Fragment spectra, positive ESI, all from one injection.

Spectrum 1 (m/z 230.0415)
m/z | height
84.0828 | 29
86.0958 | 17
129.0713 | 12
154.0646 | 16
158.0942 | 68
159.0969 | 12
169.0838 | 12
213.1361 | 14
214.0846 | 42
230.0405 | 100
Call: Composition C10H9NNaO4+; not identified further. Another ion of the same compound would help confirm this. Much of the strong signal is not assigned to this ion. It comes off at 2.3 min.

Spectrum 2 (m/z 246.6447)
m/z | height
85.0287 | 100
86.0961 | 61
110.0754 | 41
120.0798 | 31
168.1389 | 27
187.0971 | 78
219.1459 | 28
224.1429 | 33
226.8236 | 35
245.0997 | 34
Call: Formula: undetermined. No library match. It comes off at 2.3 min.

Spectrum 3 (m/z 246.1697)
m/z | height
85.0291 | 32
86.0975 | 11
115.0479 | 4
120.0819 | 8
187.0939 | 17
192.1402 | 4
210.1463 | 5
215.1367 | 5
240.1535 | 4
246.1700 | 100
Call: Best ion formula, uncertain: C12H24NO4+. It comes off at 2.3 min.

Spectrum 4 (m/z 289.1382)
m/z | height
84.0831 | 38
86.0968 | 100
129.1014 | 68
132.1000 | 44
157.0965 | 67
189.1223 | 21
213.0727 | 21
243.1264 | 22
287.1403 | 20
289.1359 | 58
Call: Losses from the precursor: C5H8O4 to 157.0965. Fragments with one fitting formula: 86.0968 C5H12N+. Formula: undetermined. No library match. It comes off at 2.4 min.

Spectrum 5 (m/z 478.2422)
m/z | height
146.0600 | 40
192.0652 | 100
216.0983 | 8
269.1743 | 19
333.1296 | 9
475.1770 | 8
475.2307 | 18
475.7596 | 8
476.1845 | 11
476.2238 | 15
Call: Best ion formula, uncertain: C25H36NO8+. It comes off at 2.5 min.
Peak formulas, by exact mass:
- 269.1743: C15H25O4+
- 192.0652: C10H10NO3+
- 146.0600: C9H8NO+

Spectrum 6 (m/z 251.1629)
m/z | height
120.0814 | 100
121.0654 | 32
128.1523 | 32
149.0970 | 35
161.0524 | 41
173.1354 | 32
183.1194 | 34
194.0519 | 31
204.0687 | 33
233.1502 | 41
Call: Fragments with one fitting formula: 121.0654 C8H9O+. Formula: undetermined. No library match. It comes off at 2.5 min.

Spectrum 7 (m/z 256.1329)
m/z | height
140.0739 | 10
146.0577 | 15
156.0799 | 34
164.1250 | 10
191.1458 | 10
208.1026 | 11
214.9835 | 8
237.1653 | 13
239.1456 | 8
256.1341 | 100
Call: Best ion formula, uncertain: C16H18NO2+. It comes off at 2.5 min.

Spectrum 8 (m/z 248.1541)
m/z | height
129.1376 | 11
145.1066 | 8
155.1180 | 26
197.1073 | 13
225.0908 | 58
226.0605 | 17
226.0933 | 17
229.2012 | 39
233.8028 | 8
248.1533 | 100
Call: Fragments with one fitting formula: 155.1180 C8H15N2O+, 129.1376 C7H17N2+. Formula: undetermined. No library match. It comes off at 2.5 min.

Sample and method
Source: Mus musculus
MS platform: maXis
Preparation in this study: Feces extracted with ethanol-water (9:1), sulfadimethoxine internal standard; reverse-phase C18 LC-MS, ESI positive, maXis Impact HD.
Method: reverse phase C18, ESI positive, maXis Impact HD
Genotype: wild type
Material: feces
Strain: C57Bl/6
Antibiotics: none
Time: 6 months
Treatment: normal chow diet
Extract: ethanol-water (9:1)
Title: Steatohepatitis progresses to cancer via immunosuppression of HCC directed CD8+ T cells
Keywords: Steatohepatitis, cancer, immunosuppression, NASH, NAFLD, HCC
